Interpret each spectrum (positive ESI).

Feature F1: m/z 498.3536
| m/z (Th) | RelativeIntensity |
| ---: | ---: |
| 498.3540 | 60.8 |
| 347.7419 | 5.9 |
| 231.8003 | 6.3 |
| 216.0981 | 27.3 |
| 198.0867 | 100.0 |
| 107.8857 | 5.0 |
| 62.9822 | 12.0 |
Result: Ranked ion formulas (unconfirmed): C26H48N3O6+ (59% of fragment height). Eluted at 371 s.

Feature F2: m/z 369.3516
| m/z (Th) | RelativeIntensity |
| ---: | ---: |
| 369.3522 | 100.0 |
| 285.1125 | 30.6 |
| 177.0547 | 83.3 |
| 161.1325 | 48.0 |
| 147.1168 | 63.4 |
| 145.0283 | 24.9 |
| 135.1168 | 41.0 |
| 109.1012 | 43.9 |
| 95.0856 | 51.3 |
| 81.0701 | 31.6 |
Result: Tentative composition C27H45+. Class: Steroids and steroid derivatives. Eluted at 375 s.
Possible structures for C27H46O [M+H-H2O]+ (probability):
- Cholesterol, CC(C)CCCC(C)C1CCC2C3CC=C4CC(O)CCC4(C)C3CCC12C 0.28
- 5alpha-cholest-7-en-3beta-ol, CC(C)CCCC(C)C1CCC2C3=CCC4CC(O)CCC4(C)C3CCC21C 0.04
- other 0.68

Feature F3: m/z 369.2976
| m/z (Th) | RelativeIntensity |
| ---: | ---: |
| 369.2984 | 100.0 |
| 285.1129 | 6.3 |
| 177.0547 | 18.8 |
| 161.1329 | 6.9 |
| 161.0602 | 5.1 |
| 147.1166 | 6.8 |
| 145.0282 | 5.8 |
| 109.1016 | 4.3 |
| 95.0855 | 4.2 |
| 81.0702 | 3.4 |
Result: Small ions: 161.1329 C12H17+, 147.1166 C11H15+, 109.1016 C8H13+, 95.0855 C7H11+, 81.0702 C6H9+. Eluted at 382 s.

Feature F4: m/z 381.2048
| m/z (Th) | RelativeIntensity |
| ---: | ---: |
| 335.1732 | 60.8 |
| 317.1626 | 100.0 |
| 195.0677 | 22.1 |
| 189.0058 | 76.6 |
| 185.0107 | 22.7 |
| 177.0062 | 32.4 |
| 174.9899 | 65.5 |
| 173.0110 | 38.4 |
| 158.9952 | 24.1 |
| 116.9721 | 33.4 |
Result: Unknown. Eluted at 385 s.

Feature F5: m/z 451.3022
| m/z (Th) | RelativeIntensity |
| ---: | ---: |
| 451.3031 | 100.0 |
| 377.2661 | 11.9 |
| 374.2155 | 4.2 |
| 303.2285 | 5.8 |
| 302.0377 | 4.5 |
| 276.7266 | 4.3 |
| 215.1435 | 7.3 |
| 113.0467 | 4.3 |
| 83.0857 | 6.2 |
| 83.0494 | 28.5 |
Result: Small ions: 83.0857 C6H11+, 83.0494 C5H7O+. Eluted at 387 s.

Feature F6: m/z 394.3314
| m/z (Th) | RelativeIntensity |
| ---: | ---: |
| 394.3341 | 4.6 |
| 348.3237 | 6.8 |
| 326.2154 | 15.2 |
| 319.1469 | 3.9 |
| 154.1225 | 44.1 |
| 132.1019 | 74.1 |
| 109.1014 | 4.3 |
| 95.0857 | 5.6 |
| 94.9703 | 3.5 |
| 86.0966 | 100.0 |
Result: Main product ions: 154.1225 C9H16NO+, 132.1019 C6H14NO2+, 95.0857 C7H11+, 86.0966 C5H12N+. Probably FA 18:2 amide of leucine, C24H43NO3, as [M+H]+. Eluted at 389 s.

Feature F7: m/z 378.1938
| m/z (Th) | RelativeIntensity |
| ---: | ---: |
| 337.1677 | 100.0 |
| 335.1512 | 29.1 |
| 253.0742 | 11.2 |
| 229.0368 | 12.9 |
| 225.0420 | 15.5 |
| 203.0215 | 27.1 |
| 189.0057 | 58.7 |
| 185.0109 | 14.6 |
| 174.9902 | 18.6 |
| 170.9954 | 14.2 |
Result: Reads as metal adduct ion. Eluted at 393 s.

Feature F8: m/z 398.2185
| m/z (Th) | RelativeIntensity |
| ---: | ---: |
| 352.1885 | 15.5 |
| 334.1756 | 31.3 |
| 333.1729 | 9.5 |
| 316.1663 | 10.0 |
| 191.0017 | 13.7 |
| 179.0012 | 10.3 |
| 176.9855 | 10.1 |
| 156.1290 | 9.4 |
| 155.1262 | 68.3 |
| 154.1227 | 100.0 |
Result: Small ions: 154.1227 C9H16NO+. Eluted at 406 s.

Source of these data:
Organism: Homo sapiens
MS platform: Q Exactive
Study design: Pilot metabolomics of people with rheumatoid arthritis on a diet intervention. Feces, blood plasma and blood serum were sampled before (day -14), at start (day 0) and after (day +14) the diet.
Material: feces
Treatment: Rox diet
Time: day 0 of diet
Clinical group: rheumatoid arthritis
Project: Pilot Data - Human Rheumatoid arthritis
